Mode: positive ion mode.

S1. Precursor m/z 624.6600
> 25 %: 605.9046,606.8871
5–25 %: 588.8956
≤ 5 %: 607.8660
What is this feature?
Likely inorganic or metal-containing ion. A better scan would help confirm this. Elutes at 65.3 min.

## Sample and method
Organism or sample type: Homo sapiens
Instrument: LTQ Orbitrap Velos
Time: 36 h
Material: primary human airway epithelial cells
Method: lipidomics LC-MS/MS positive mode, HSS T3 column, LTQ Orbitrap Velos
Treatment: mock infection
Project: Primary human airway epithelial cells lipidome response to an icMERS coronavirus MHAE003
